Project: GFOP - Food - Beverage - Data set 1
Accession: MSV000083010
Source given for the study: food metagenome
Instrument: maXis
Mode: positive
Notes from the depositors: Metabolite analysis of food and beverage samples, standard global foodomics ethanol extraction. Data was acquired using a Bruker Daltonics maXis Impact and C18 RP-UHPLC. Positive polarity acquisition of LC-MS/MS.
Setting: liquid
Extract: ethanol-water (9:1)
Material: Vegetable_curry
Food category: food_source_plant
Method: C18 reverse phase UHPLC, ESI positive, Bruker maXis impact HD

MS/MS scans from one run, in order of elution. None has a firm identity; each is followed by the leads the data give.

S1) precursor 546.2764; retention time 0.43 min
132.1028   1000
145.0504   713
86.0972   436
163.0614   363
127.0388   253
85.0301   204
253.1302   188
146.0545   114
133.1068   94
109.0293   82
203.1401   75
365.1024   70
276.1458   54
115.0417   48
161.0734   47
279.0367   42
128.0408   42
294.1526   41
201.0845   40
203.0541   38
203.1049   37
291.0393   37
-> Tentative composition C22H44NO14+. This ion alone may not settle the call. (p = 0.57).
Peak formulas, by exact mass: 279.0367 C9H11O10+; 276.1458 C12H22NO6+; 253.1302 C10H21O7+; 163.0614 C6H11O5+; 145.0504 C6H9O4+; 132.1028 C6H14NO2+; 127.0388 C6H7O3+; 109.0293 C6H5O2+; 86.0972 C5H12N+

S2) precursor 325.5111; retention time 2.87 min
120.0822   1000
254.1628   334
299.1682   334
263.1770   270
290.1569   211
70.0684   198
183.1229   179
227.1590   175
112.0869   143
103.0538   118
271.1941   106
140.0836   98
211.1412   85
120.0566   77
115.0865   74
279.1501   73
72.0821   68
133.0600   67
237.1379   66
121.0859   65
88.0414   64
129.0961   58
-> Small ions: 120.0822 C8H10N+, 115.0865 C5H11N2O+, 112.0869 C5H10N3+, 72.0821 C4H10N+. Often a marker: 120.0822 (phenylalanine immonium); isomers are possible. No formula scored well. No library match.

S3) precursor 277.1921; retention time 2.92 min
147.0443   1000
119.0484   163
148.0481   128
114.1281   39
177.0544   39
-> Likely formula C16H24N2O2 ([M+H]+, ion C16H25N2O2+). Class: Cinnamic acids and derivatives. (p = 0.79).
Peak formulas, by exact mass: 147.0443 C9H7O2+
Candidates for C16H24N2O2 [M+H]+, with the chance of each: NCCCCCCCNC(=O)C=Cc1ccc(O)cc1 (in silico), p=5%; CN(C)CCCCCNC(=O)C=Cc1ccc(O)cc1 (in silico), p=5%; CCN(CC)CCCNC(=O)C=Cc1ccc(O)cc1, p=5%; other, p=85%

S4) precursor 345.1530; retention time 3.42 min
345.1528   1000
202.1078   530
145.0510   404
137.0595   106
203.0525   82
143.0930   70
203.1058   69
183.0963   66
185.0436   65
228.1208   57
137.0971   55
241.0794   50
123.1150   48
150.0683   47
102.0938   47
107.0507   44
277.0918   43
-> Small ions: 143.0930 C5H11N4O+, 137.0971 C9H13O+, 107.0507 C7H7O+. No formula scored well. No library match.

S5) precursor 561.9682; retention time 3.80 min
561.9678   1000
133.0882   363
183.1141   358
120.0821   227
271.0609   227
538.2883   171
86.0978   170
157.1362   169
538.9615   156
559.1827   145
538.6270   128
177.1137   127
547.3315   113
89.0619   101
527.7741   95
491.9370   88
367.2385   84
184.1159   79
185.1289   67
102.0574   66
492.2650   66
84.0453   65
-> Small ions: 120.0821 C8H10N+, 86.0978 C5H12N+, 84.0453 C4H6NO+. Often a marker: 120.0821 (phenylalanine immonium), 86.0978 (leucine or isoleucine immonium), 84.0453 (glutamate or glutamine fragment); isomers are possible. No formula scored well. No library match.

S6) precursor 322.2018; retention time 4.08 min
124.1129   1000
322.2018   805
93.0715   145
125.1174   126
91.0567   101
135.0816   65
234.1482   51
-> Small ions: 135.0816 C9H11O+, 124.1129 C8H14N+. Formula candidates: C18H28NO4+ (50% of fragment height). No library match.

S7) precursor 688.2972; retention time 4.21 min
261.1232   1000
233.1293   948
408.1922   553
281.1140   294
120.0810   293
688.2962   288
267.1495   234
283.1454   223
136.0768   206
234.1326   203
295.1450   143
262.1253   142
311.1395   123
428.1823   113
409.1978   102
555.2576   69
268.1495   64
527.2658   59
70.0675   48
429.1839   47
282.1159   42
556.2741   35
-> Tentative composition C36H42N5O9+. (p = 0.54).
Peak formulas, by exact mass: 688.2962 precursor; 311.1395 C18H19N2O3+; 295.1450 C18H19N2O2+; 283.1454 C17H19N2O2+; 281.1140 C13H17N2O5+; 233.1293 C13H17N2O2+; 136.0768 C8H10NO+; 120.0810 C8H10N+

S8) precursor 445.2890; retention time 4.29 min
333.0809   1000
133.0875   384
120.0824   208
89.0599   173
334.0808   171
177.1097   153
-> Small ions: 133.0875 C6H13O3+, 120.0824 C8H10N+, 89.0599 C4H9O2+. Often a marker: 133.0875 (polyethylene glycol unit), 120.0824 (phenylalanine immonium), 89.0599 (polyethylene glycol unit); isomers are possible. No formula scored well. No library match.

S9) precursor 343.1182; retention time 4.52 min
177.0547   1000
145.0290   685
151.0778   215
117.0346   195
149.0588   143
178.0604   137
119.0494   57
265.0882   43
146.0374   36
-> Likely formula C19H18O6 ([M+H]+, ion C19H19O6+). (p = 0.89).
Peak formulas, by exact mass: 265.0882 C17H13O3+; 177.0547 C10H9O3+; 145.0290 C9H5O2+; 119.0494 C8H7O+; 117.0346 C8H5O+

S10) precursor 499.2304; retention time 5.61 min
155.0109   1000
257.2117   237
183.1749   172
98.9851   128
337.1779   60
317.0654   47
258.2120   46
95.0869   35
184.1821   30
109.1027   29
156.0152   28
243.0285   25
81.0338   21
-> Tentative composition C21H40O11P+. This ion alone may not settle the call. (p = 0.90).
Peak formulas, by exact mass: 337.1779 C15H30O6P+; 317.0654 C9H18O10P+; 257.2117 C15H29O3+; 183.1749 C12H23O+; 155.0109 C3H8O5P+; 98.9851 H4O4P+

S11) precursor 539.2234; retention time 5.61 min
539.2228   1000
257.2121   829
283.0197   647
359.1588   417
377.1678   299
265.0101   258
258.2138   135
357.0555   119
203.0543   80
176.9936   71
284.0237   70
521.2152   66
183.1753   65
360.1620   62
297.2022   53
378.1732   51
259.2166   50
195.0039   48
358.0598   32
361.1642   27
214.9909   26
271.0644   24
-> Probably LPI 12:0, C21H41O12P, as [M+Na]+. (p = 0.73).
Peak formulas, by exact mass: 539.2228 precursor; 521.2152 C21H39NaO11P+; 357.0555 C9H19NaO11P+; 283.0197 C6H13NaO9P+; 265.0101 C6H11NaO8P+; 257.2121 C15H29O3+; 203.0543 C6H12NaO6+; 195.0039 C3H9NaO6P+; 183.1753 C12H23O+; 176.9936 C3H7NaO5P+

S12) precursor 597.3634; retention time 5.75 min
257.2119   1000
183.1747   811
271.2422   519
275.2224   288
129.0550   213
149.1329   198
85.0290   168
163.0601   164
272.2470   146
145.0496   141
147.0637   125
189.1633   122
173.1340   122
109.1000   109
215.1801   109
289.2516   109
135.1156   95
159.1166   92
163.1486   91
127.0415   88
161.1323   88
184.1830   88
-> Tentative composition C32H53O10+. (p = 0.76).
Peak formulas, by exact mass: 275.2224 C15H31O4+; 271.2422 C20H31+; 257.2119 C15H29O3+; 215.1801 C16H23+; 183.1747 C12H23O+; 173.1340 C13H17+; 163.1486 C12H19+; 163.0601 C6H11O5+; 161.1323 C12H17+; 149.1329 C11H17+; 145.0496 C6H9O4+; 129.0550 C6H9O3+; 85.0290 C4H5O2+

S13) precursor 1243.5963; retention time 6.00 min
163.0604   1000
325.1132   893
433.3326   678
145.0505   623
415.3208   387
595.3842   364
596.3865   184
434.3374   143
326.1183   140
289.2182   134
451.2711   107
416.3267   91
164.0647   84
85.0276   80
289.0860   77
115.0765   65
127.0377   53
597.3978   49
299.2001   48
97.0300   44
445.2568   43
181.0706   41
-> [M+H]+ of C57H94O29; a weak lead is CC1CCC2(OC1)OC1CC3C4CCC5CC(OC6OC(CO)C(O)C(OC7OC(CO)C(OC8OC(CO)C(O)C(OC9OC(CO)C(O)C(O)C9O)C8OC8OC(CO)C(O)C(O)C8O)C(O)C7O)C6O)C(O)CC5(C)C4CCC3(C)C1C2C or something close to it. (p = 0.52).
Peak formulas, by exact mass: 451.2711 C25H39O7+; 445.2568 C33H33O+; 433.3326 C27H45O4+; 415.3208 C27H43O3+; 325.1132 C12H21O10+; 289.2182 C19H29O2+; 289.0860 C19H13O3+; 181.0706 C6H13O6+; 163.0604 C6H11O5+; 145.0505 C6H9O4+; 115.0765 C6H11O2+
Candidates for C57H94O29 [M+H]+, with the chance of each: CC1=C(CCC(C)COC2OC(CO)C(O)C(O)C2O)OC2CC3C4CCC5CC(OC6OC(CO)C(OC7OC(CO)C(O)C(OC8OC(CO)C(O)C(O)C8O)C7OC7OC(CO)C(O)C(O)C7O)C(O)C6O)C(O)CC5(C)C4CCC3(C)C12, p=7%; CC1CCC2(OC1)OC1CC3C4CCC5CC(OC6OC(CO)C(O)C(OC7OC(CO)C(OC8OC(CO)C(O)C(OC9OC(CO)C(O)C(O)C9O)C8OC8OC(CO)C(O)C(O)C8O)C(O)C7O)C6O)C(O)CC5(C)C4CCC3(C)C1C2C, p=6%; CC1CCC2(OC1)OC1CC3C4CCC5CC(OC6OC(CO)C(OC7OC(CO)C(O)C(OC8OC(CO)C(O)C(OC9OC(CO)C(O)C(O)C9O)C8O)C7OC7OC(CO)C(O)C(O)C7O)C(O)C6O)C(O)CC5(C)C4CCC3(C)C1C2C, p=3%; other, p=84%

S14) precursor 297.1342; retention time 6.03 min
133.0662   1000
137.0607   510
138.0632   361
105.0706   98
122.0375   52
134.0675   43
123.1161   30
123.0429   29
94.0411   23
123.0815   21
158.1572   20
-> Likely formula C15H20O6 ([M+H]+, ion C15H21O6+). A better scan would help confirm this. (p = 0.87).
Peak formulas, by exact mass: 137.0607 C8H9O2+; 133.0662 C9H9O+; 105.0706 C8H9+

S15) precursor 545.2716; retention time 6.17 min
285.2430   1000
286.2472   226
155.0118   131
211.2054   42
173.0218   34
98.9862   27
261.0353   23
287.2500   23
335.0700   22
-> Probably LPI 14:0, C23H45O12P, as [M+H]+. (p = 0.78).
Peak formulas, by exact mass: 285.2430 C17H33O3+; 155.0118 C3H8O5P+

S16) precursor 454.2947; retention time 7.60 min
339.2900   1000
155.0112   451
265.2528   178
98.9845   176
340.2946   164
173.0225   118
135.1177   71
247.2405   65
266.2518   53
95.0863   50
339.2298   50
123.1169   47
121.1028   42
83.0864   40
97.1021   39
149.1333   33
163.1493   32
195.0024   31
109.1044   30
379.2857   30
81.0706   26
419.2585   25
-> The ion is C21H45NO7P+.

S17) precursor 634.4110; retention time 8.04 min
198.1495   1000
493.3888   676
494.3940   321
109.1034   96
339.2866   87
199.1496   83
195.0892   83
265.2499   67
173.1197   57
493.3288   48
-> Tentative composition C32H61NO9P+.
Peak formulas, by exact mass: 493.3888 C30H53O5+; 493.3288 C25H50O7P+; 199.1496 C15H19+; 198.1495 C11H20NO2+

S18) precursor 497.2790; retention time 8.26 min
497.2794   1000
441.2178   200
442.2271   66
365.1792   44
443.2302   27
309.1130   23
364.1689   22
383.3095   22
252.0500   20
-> Tentatively bis(2,4-ditert-butylphenyl) hydrogen phosphate, CC(C)(C)c1ccc(OP(=O)(O)Oc2ccc(C(C)(C)C)cc2C(C)(C)C)c(C(C)(C)C)c1 (C28H43O4P, [M+Na]+). Class: Organic phosphoric acids and derivatives. This ion alone may not settle the call. (p = 0.50).
Peak formulas, by exact mass: 497.2794 precursor; 442.2271 C24H36NaO4P+•; 441.2178 C24H35NaO4P+

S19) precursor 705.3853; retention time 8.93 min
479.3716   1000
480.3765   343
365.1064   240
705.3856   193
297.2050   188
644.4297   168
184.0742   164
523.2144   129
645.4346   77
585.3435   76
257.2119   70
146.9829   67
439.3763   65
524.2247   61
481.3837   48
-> A weak lead: SQDG 24:0, C33H62O12S, [M+Na]+. (p = 0.54).
Peak formulas, by exact mass: 705.3856 precursor; 439.3763 C25H52NaO4+; 297.2050 C15H30NaO4+; 257.2119 C15H29O3+; 184.0742 C9H12O4+•

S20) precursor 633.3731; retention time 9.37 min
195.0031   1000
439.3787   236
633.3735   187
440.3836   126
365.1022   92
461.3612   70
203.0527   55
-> Tentative composition C30H59NaO10P+. Class: Glycerophospholipids. (p = 0.68).
Peak formulas, by exact mass: 633.3735 precursor; 461.3612 C27H50NaO4+; 203.0527 C6H12NaO6+; 195.0031 C3H9NaO6P+

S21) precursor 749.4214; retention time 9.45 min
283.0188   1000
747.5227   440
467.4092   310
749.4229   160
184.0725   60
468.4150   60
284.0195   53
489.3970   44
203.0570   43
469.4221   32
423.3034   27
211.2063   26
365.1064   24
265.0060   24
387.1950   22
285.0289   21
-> Likely formula C35H67O13P ([M+Na]+, ion C35H67NaO13P+). Class: Glycerophospholipids. (p = 0.77).
Peak formulas, by exact mass: 749.4229 precursor; 283.0188 C6H13NaO9P+; 203.0570 C8H11O6+
